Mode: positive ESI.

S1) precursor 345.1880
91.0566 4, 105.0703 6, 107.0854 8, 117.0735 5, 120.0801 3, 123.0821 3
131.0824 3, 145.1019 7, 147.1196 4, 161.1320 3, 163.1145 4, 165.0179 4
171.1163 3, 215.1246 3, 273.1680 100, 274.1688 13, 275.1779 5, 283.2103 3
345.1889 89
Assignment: Ion C15H30NaO7+, likely [M+Na]+ of C15H30O7; structure open. A better scan would help confirm this. tR 4.7 min.
Possible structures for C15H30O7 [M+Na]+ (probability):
CCCCOCCOCCOCCOCCOCCC(=O)O (0.39)
CC(O)COC(C)COC(C)COC(C)COCCC(=O)O (0.07)
not listed (0.54)
Peak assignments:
345.1889 C15H30NaO7+ precursor
273.1680 C12H26NaO5+ (loss of C3H4O2)
145.1019 C11H13+
107.0854 C8H11+
105.0703 C8H9+

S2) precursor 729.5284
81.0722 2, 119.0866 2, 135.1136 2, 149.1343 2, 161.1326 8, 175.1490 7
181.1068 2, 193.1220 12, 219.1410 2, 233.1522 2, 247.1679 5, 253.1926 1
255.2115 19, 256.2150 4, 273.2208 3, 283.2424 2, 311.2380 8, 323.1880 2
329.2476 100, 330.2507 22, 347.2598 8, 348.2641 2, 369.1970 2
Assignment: Ion formula probably C44H73O8+. tR 5.6 min.
Possible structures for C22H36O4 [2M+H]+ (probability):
Bis-nor-chenodeoxycholic-acid, CC(C(=O)O)C1CCC2C3C(O)CC4CC(O)CCC4(C)C3CCC12C (0.15)
Dinordeoxycholic acid, CC(C(=O)O)C1CCC2C3CCC4CC(O)CCC4(C)C3CC(O)C12C (0.10)
CC1CC2C(C(O)CC3CC(O)CCC32C)C2CCC(C(C)C(=O)O)C12 (0.04)
not listed (0.71)
Peak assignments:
347.2598 C22H35O3+
329.2476 C22H33O2+
311.2380 C22H31O+
255.2115 C19H27+
193.1220 C12H17O2+
175.1490 C13H19+
161.1326 C12H17+

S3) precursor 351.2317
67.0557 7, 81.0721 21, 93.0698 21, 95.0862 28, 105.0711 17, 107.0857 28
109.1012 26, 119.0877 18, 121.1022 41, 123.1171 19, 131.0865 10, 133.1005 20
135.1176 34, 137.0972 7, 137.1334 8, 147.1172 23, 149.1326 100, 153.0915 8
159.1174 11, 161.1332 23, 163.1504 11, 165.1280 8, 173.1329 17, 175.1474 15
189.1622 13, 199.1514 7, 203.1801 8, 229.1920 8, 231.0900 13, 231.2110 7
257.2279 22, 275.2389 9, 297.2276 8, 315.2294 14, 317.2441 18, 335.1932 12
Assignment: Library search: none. No confident formula. Mass differences fit H2S to 317.2441. By mass alone: 173.1329 C13H17+, 161.1332 C12H17+, 159.1174 C12H15+, 149.1326 C11H17+, 147.1172 C11H15+, 137.1334 C10H17+, 137.0972 C9H13O+, 135.1176 C10H15+, 131.0865 C10H11+, 123.1171 C9H15+, 121.1022 C9H13+, 109.1012 C8H13+, 107.0857 C8H11+, 105.0711 C8H9+, 95.0862 C7H11+, 93.0698 C7H9+. tR 6.2 min.

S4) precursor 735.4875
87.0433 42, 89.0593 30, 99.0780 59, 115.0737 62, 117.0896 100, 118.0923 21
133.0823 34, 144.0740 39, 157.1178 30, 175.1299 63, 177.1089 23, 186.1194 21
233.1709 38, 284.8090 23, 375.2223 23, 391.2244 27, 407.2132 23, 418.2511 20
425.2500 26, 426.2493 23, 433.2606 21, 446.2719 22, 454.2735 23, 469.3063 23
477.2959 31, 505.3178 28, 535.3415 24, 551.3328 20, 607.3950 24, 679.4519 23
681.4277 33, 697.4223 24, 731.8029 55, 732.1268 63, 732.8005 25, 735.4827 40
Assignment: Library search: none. No confident formula. By mass alone: 89.0593 C4H9O2+, 87.0433 C4H7O2+. Often a marker: 89.0593 (polyethylene glycol unit); isomers are possible. tR 10.1 min.

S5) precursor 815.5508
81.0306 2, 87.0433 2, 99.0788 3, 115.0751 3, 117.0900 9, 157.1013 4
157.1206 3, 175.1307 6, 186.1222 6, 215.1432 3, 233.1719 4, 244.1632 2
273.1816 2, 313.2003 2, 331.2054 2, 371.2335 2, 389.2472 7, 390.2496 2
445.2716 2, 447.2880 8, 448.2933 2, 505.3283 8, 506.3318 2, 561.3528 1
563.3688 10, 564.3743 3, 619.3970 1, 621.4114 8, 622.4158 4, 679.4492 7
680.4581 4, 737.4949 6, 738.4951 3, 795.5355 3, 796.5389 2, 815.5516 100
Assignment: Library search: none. No confident formula. By mass alone: 157.1013 C12H13+, 87.0433 C4H7O2+. tR 10.2 min.

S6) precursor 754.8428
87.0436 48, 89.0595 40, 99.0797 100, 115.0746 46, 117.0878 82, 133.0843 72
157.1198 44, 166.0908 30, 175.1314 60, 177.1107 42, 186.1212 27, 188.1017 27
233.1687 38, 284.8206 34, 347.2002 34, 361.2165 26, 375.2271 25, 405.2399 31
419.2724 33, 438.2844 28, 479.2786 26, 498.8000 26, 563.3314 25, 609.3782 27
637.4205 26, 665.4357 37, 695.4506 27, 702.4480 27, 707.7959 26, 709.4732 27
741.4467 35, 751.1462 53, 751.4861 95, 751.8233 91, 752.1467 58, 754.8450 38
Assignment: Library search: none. No confident formula. By mass alone: 89.0595 C4H9O2+, 87.0436 C4H7O2+. Often a marker: 89.0595 (polyethylene glycol unit); isomers are possible. tR 10.3 min.

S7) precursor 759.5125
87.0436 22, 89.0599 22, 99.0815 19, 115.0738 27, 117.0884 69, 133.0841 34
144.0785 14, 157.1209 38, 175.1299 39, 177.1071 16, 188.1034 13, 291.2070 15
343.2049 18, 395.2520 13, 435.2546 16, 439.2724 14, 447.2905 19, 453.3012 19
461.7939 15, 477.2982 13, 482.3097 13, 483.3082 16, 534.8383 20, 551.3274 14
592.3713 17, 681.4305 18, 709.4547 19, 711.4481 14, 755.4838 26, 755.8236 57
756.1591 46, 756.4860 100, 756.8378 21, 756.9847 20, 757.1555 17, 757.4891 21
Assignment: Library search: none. No confident formula. By mass alone: 99.0815 C6H11O+, 89.0599 C4H9O2+, 87.0436 C4H7O2+. Often a marker: 89.0599 (polyethylene glycol unit); isomers are possible. tR 10.6 min.

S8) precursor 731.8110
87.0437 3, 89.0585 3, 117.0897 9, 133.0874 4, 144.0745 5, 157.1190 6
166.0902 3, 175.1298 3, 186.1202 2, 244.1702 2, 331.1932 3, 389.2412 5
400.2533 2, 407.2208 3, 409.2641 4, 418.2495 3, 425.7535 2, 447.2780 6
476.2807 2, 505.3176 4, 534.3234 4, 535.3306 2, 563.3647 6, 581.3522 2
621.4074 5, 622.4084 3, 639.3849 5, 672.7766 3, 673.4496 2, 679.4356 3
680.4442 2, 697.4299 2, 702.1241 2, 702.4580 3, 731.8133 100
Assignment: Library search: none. No confident formula. By mass alone: 133.0874 C6H13O3+, 87.0437 C4H7O2+. Often a marker: 133.0874 (polyethylene glycol unit); isomers are possible. tR 10.8 min.

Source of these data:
Organism: Rattus norvegicus
MS platform: impact
Material: cecal content
Method: C18 reversed-phase UHPLC, positive mode, Bruker maXis Impact
